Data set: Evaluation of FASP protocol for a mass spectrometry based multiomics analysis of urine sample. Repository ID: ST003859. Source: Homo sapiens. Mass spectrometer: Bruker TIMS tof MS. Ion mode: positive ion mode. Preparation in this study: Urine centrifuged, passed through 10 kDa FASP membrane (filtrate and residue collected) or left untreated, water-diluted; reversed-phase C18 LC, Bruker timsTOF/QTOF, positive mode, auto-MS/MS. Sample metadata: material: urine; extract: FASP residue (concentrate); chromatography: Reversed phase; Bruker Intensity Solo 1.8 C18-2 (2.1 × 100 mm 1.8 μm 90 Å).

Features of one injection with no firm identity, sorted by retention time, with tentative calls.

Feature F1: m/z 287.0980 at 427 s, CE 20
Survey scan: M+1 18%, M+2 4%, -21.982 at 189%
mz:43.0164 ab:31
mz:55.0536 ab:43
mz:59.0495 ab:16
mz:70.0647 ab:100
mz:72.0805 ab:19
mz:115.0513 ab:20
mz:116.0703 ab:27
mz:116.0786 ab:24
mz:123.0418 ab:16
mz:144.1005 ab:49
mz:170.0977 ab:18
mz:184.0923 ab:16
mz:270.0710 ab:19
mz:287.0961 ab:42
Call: Neutral losses: NH3 to 270.0710. By mass alone: 144.1005 C7H14NO2+, 116.0703 C5H10NO2+, 72.0805 C4H10N+, 70.0647 C4H8N+, 55.0536 C4H7+. No confident formula. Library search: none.

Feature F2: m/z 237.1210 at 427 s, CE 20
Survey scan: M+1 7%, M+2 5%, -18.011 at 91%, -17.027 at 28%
mz:41.0389 ab:49 <C3H5+>
mz:43.0175 ab:81 <C2H3O+>
mz:70.0644 ab:45 <C4H8N+>
mz:72.0809 ab:100 <C4H10N+>
mz:80.0479 ab:72 <C5H6N+>
mz:81.0325 ab:42 <C5H5O+>
mz:117.0577 ab:36
mz:119.0716 ab:55 <C8H9N+•>
mz:121.0816 ab:46
mz:137.0955 ab:58 <C9H13O+>
mz:148.1055 ab:53
mz:149.0151 ab:54
mz:158.0944 ab:64 <C11H12N+ (CH5NO3 lost)>
mz:220.1295 ab:45
Call: Tentative composition C12H17N2O3+. This scan alone may not settle the call. Confidence 0.83.
Ranked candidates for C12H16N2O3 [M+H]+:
  Hexobarbital, CN1C(=O)NC(=O)C(C)(C2=CCCCC2)C1=O (0.22)
  1-[2-(4-nitrophenoxy)ethyl]pyrrolidine, O=[N+]([O-])c1ccc(OCCN2CCCC2)cc1 (0.03)
  other (0.75)

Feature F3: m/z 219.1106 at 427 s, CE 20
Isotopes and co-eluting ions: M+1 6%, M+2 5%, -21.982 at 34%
mz:44.0488 ab:100 <C2H6N+>
mz:55.0170 ab:25 <C3H3O+>
mz:55.0530 ab:41 <C4H7+>
mz:56.0497 ab:63 <C3H6N+>
mz:56.9648 ab:41
mz:61.0383 ab:21
mz:79.0537 ab:26 <C6H7+>
mz:82.0643 ab:25 <C5H8N+>
mz:91.0527 ab:27 <C7H7+>
mz:95.0887 ab:26
mz:103.0528 ab:85 <C8H7+>
mz:120.0781 ab:46
mz:129.0675 ab:46
mz:131.0828 ab:27
Call: Tentative composition C12H15N2O2+. Confidence 0.69.

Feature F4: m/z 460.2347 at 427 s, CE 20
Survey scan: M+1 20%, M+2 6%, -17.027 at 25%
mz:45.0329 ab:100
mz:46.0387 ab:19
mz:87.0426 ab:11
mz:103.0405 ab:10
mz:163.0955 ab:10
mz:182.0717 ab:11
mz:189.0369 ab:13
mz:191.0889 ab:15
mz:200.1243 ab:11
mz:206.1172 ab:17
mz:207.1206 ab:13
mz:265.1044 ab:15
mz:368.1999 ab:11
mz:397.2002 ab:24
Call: By mass alone: 163.0955 C7H15O4+, 45.0329 C2H5O+. No confident formula. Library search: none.

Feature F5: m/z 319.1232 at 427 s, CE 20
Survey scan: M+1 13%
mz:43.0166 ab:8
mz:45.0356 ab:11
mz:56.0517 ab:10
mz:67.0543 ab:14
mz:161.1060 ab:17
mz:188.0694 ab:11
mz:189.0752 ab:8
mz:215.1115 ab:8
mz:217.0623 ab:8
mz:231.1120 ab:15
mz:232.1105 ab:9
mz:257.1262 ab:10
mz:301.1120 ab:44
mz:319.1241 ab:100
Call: Tentative composition C14H20N2NaO5+. Another ion of the same compound would help confirm this.

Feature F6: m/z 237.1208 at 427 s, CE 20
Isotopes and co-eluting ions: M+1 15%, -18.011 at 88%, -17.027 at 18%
mz:42.0328 ab:58 <C2H4N+>
mz:43.0187 ab:51
mz:53.0392 ab:42
mz:55.0180 ab:75 <C3H3O+>
mz:56.0252 ab:31
mz:56.0489 ab:100 <C3H6N+>
mz:56.0561 ab:35
mz:91.0540 ab:53 <C7H7+>
mz:118.0634 ab:39 <C8H8N+>
mz:124.0394 ab:49
mz:136.0777 ab:39
mz:148.1108 ab:46 <C10H14N+ (C2H3NO3 lost)>
mz:151.1234 ab:35
mz:208.1137 ab:34
Call: Tentative composition C12H17N2O3+. Confidence 0.54.

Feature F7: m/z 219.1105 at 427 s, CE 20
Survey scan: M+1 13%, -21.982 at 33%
mz:41.0385 ab:73 <C3H5+>
mz:43.0171 ab:51 <C2H3O+>
mz:44.0492 ab:100 <C2H6N+>
mz:45.0325 ab:30 <C2H5O+>
mz:53.0046 ab:34
mz:56.0262 ab:43
mz:56.0492 ab:78 <C3H6N+>
mz:65.0372 ab:49 <C5H5+>
mz:91.0533 ab:46 <C7H7+>
mz:103.0529 ab:31 <C8H7+>
mz:120.0798 ab:56 <C8H10N+ (C4H5NO2 lost)>
mz:147.0796 ab:31 <C10H11O+ (C2H4N2O lost)>
mz:163.1438 ab:30
mz:204.1217 ab:28
Call: Tentative composition C12H15N2O2+. Confidence 0.85.
Ranked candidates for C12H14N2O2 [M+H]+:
  5-ethyl-4-hydroxy-1-methyl-5-phenylimidazol-2-one, CCC1(c2ccccc2)C(=O)NC(=O)N1C (0.06)
  Primidone, CCC1(c2ccccc2)C(O)=NCN=C1O (0.04)
  other (0.90)

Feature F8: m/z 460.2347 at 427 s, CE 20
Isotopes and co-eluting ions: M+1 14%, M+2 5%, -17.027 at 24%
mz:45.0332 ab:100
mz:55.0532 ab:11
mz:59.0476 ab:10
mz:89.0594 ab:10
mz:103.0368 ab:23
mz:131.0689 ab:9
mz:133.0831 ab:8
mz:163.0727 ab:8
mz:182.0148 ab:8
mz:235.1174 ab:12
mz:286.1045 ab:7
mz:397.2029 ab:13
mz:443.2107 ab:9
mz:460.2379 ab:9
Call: By mass alone: 131.0689 C6H11O3+, 89.0594 C4H9O2+, 45.0332 C2H5O+. No confident formula. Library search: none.

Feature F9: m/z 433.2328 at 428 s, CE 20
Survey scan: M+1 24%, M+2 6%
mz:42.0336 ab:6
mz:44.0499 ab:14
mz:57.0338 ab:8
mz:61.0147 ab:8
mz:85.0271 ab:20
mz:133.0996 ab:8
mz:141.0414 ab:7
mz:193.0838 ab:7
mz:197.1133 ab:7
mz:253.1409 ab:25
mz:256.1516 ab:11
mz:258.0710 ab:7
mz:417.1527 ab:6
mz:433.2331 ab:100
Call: By mass alone: 42.0336 C2H4N+. No confident formula. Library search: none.

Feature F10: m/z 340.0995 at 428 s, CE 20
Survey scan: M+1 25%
mz:43.0166 ab:25 <C2H3O+>
mz:45.0336 ab:19 <C2H5O+>
mz:46.0273 ab:16
mz:55.0536 ab:19 <C4H7+>
mz:56.9649 ab:20
mz:60.0809 ab:24 <C3H10N+>
mz:119.0478 ab:18 <C8H7O+>
mz:141.0152 ab:31
mz:147.0418 ab:43
mz:149.0459 ab:21 <C8H7NO2+•>
mz:163.1229 ab:17
mz:164.0688 ab:100 <C9H10NO2+>
mz:165.0876 ab:17
mz:237.1208 ab:23
Call: Tentative composition C15H18NO8+. Confidence 0.78.

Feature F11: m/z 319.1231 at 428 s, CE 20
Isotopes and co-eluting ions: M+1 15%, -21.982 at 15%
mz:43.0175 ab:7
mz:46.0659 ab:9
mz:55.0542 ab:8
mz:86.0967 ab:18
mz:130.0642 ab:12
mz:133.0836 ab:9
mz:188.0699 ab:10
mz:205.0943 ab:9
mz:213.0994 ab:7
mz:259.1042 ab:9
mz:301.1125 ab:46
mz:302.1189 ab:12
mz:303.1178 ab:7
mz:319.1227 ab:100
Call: Tentative composition C14H20N2NaO5+.

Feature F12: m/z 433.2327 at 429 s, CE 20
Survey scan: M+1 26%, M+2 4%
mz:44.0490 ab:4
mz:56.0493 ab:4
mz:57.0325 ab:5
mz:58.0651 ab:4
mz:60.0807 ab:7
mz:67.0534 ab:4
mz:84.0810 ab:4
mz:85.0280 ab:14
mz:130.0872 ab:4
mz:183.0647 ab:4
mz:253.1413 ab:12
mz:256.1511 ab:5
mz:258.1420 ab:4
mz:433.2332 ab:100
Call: By mass alone: 85.0280 C4H5O2+, 67.0534 C5H7+, 60.0807 C3H10N+, 58.0651 C3H8N+, 56.0493 C3H6N+, 44.0490 C2H6N+. Candidate ion formulas, none certain: C20H37N2O6S+ (score 0.14, explains 59%). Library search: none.

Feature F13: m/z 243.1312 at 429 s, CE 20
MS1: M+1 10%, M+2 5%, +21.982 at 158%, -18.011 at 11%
mz:41.0399 ab:19
mz:43.0538 ab:11 <C3H7+>
mz:44.0492 ab:44 <C2H6N+>
mz:53.0421 ab:11
mz:56.0497 ab:40 <C3H6N+>
mz:61.0112 ab:12
mz:69.0705 ab:12
mz:84.0436 ab:100 <C4H6NO+>
mz:86.0958 ab:59 <C5H12N+>
mz:86.1091 ab:10
mz:132.1015 ab:20 <C6H14NO2+>
mz:167.0328 ab:14
mz:181.0679 ab:10
mz:197.1283 ab:11
Call: Tentative composition C11H19N2O4+. Class: Carboxylic acids and derivatives. Confidence 0.54.

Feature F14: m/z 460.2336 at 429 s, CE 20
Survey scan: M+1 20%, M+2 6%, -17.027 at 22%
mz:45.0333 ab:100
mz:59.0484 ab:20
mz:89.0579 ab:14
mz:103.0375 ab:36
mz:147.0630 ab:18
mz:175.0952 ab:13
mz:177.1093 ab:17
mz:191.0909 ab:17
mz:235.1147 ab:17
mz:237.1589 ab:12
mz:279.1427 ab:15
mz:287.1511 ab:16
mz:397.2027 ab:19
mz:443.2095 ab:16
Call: By mass alone: 59.0484 C3H7O+, 45.0333 C2H5O+. No confident formula. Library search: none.

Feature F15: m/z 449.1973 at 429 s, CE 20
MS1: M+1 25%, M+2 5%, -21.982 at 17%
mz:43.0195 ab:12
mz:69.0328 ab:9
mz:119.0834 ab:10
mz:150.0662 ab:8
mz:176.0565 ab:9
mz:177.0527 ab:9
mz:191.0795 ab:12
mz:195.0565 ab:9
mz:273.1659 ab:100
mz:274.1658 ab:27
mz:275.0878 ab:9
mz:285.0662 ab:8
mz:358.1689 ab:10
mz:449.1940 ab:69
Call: By mass alone: 69.0328 C4H5O+. No confident formula. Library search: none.

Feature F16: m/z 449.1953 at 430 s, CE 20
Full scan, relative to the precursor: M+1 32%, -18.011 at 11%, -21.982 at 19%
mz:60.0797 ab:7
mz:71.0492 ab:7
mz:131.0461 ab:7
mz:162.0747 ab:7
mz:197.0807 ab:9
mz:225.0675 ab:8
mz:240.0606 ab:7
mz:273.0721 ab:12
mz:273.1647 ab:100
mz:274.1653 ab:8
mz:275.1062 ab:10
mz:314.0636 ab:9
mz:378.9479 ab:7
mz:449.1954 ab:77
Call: Neutral losses: C6H8O6 to 273.1647. By mass alone: 162.0747 C6H12NO4+. No confident formula. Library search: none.

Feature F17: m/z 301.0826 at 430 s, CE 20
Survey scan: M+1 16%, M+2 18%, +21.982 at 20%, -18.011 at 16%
mz:43.0178 ab:29 <C2H3O+>
mz:55.0170 ab:24 <C3H3O+>
mz:55.0542 ab:20 <C4H7+>
mz:56.0492 ab:42 <C3H6N+>
mz:65.0372 ab:24 <C5H5+>
mz:67.0543 ab:40 <C5H7+>
mz:130.0488 ab:23 <C5H8NO3+>
mz:138.0554 ab:25
mz:168.0483 ab:14
mz:170.0262 ab:100 <C7H8NO2S+>
mz:213.0672 ab:43 <C9H13N2O2S+ (C3H4O3 lost)>
mz:242.0461 ab:15 <C10H12NO4S+ (C2H5NO lost)>
mz:255.0776 ab:16 <C11H15N2O3S+ (CH2O2 lost)>
mz:259.0735 ab:20 <C10H15N2O4S+ (C2H2O lost)>
Call: Tentative composition C12H17N2O5S+. Confidence 0.78.
Ranked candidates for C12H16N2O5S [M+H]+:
  C=CCN1C(=O)CC(SCC(NC(C)=O)C(=O)O)C1=O (in silico) (0.08)
  CC(=O)NC(CSC1CC(=O)N(C2CC2)C1=O)C(=O)O (0.04)
  other (0.88)

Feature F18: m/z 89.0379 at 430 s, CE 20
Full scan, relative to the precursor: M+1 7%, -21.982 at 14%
mz:43.0277 ab:13
mz:61.0110 ab:12
mz:62.0144 ab:25
mz:63.0218 ab:100 <C5H3+ (C2H2 lost)>
mz:89.0392 ab:14
Call: Tentative composition C7H5+. Confidence 0.66.

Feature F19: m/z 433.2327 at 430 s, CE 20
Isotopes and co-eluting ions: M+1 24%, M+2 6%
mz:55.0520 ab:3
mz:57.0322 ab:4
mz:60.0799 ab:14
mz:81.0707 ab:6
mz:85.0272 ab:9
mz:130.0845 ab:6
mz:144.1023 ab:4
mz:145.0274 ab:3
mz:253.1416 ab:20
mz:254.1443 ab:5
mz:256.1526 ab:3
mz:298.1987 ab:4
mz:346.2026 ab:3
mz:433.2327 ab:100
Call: By mass alone: 60.0799 C3H10N+. No confident formula. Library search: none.

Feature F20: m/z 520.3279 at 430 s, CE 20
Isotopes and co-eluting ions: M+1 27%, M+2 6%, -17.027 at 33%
mz:45.0331 ab:100 <C2H5O+>
mz:46.0372 ab:5
mz:125.0687 ab:5
mz:133.0849 ab:19 <C6H13O3+>
mz:139.0370 ab:6 <C7H7O3+>
mz:175.0968 ab:4
mz:177.1109 ab:7 <C8H17O4+>
mz:203.0687 ab:7 <C12H11O3+>
mz:221.1373 ab:9 <C10H21O5+>
mz:249.1260 ab:5 <C18H17O+>
mz:277.0799 ab:6
mz:503.3024 ab:22 <C22H47O12+ (NH3 lost)>
mz:504.3063 ab:8
mz:520.3258 ab:10 <C22H50NO12+ precursor>
Call: Tentatively undecaethylene glycol, OCCOCCOCCOCCOCCOCCOCCOCCOCCOCCOCCO (C22H46O12, [M+NH4]+). Confidence 0.63.
Ranked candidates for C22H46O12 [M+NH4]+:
  undecaethylene glycol, OCCOCCOCCOCCOCCOCCOCCOCCOCCOCCOCCO (0.63)
  other (0.37)

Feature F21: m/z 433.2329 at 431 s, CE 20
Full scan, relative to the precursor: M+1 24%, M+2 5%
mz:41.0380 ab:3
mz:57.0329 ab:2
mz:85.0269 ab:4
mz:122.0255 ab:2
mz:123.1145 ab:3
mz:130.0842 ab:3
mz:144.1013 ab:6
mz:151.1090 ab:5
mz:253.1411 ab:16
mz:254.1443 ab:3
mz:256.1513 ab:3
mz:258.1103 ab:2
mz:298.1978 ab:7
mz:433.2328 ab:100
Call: By mass alone: 144.1013 C7H14NO2+, 57.0329 C3H5O+, 41.0380 C3H5+. No confident formula. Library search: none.

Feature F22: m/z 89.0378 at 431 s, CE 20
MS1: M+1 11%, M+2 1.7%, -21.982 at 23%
mz:50.0157 ab:16 <C4H2+•>
mz:62.0169 ab:24
mz:63.0229 ab:100 <C5H3+ (C2H2 lost)>
mz:89.0378 ab:19 <C7H5+ precursor>
Call: Tentative composition C7H5+. Confidence 0.66.

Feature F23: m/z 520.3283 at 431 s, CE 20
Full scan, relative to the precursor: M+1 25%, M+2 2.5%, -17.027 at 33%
mz:45.0333 ab:100 <C2H5O+>
mz:56.0486 ab:5
mz:89.0606 ab:7
mz:133.0855 ab:23 <C6H13O3+ from *CCOCCOCCO>
mz:177.1107 ab:24 <C8H17O4+ from *CCOCCOCCOCCO>
mz:178.1128 ab:6
mz:221.1380 ab:5
mz:245.1834 ab:5
mz:327.1341 ab:4
mz:343.1514 ab:4
mz:459.2802 ab:5
mz:503.3008 ab:32
mz:504.3091 ab:13
mz:520.3245 ab:9 <C22H50NO12+ precursor>
Call: [M+NH4]+ of C22H46O12, probably undecaethylene glycol, OCCOCCOCCOCCOCCOCCOCCOCCOCCOCCOCCO. Class: Organooxygen compounds. Confidence 0.83.
Ranked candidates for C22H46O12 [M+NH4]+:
  undecaethylene glycol, OCCOCCOCCOCCOCCOCCOCCOCCOCCOCCOCCO (0.83)
  other (0.17)

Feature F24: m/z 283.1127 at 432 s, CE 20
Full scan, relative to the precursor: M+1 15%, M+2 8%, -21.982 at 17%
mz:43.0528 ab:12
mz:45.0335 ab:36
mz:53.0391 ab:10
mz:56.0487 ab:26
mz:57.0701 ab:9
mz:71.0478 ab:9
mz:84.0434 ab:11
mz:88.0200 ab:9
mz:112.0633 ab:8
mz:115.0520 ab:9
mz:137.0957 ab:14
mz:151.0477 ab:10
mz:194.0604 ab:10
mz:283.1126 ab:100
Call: By mass alone: 84.0434 C4H6NO+, 56.0487 C3H6N+, 45.0335 C2H5O+. No confident formula. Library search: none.

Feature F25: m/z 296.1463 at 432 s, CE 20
mz:43.0175 ab:36 <C2H3O+>
mz:46.0649 ab:16 <C2H8N+>
mz:53.0380 ab:28 <C4H5+>
mz:60.0453 ab:15
mz:79.0537 ab:21 <C6H7+>
mz:85.0278 ab:100 <C4H5O2+>
mz:130.0508 ab:12
mz:135.0424 ab:32 <C8H7O2+>
mz:150.0904 ab:30 <C9H12NO+>
mz:153.0516 ab:20
mz:213.1221 ab:30
mz:221.0111 ab:11
mz:237.0721 ab:21
mz:255.1306 ab:14
Call: Tentative composition C15H22NO5+. Confidence 0.81.

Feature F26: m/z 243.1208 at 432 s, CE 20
mz:41.0382 ab:100 <C3H5+>
mz:43.0169 ab:46 <C2H3O+>
mz:43.0537 ab:16 <C3H7+>
mz:44.0503 ab:13
mz:55.0171 ab:17 <C3H3O+>
mz:69.0695 ab:45 <C5H9+>
mz:73.0655 ab:16
mz:97.0638 ab:9 <C6H9O+>
mz:105.0689 ab:22 <C8H9+>
mz:107.0873 ab:9
mz:119.0826 ab:10
mz:125.0591 ab:20 <C7H9O2+>
mz:130.0478 ab:9
mz:165.0892 ab:14 <C10H13O2+ (C2H6O3 lost)>
Call: Tentative composition C12H19O5+. This scan alone may not settle the call. Confidence 0.83. The spectrum may be mixed.

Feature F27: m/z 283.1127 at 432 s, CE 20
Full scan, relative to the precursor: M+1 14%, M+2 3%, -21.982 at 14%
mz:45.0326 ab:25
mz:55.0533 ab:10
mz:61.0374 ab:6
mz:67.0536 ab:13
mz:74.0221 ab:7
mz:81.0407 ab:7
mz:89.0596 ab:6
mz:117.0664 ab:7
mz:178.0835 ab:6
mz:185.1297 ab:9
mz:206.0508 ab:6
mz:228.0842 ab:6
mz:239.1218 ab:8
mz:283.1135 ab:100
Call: By mass alone: 67.0536 C5H7+, 55.0533 C4H7+. No confident formula. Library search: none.

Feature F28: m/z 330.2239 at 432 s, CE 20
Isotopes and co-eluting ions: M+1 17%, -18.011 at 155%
mz:41.0386 ab:14 <C3H5+>
mz:55.0541 ab:16 <C4H7+>
mz:57.0325 ab:19 <C3H5O+>
mz:60.0800 ab:100 <C3H10N+>
mz:65.0386 ab:11 <C5H5+>
mz:72.0822 ab:11
mz:79.0542 ab:13 <C6H7+>
mz:85.0271 ab:40 <C4H5O2+>
mz:110.1023 ab:11
mz:133.0999 ab:20 <C10H13+>
mz:151.1105 ab:17 <C10H15O+>
mz:177.0532 ab:13 <C10H9O3+>
mz:253.1404 ab:18
mz:330.2257 ab:64 <C17H32NO5+ precursor>
Call: Tentative composition C17H32NO5+. Confidence 0.54.

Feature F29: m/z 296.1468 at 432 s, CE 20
mz:41.0431 ab:12
mz:43.0171 ab:9 <C2H3O+>
mz:46.0677 ab:9
mz:53.0391 ab:14 <C4H5+>
mz:57.0331 ab:22 <C3H5O+>
mz:60.0800 ab:30 <C3H10N+>
mz:79.0519 ab:26
mz:85.0275 ab:100 <C4H5O2+>
mz:105.0670 ab:15
mz:135.0429 ab:63 <C8H7O2+>
mz:150.0901 ab:20 <C9H12NO+>
mz:153.0519 ab:10
mz:237.0711 ab:39
mz:296.1443 ab:15 <C15H22NO5+ precursor>
Call: Tentative composition C15H22NO5+. Confidence 0.57.
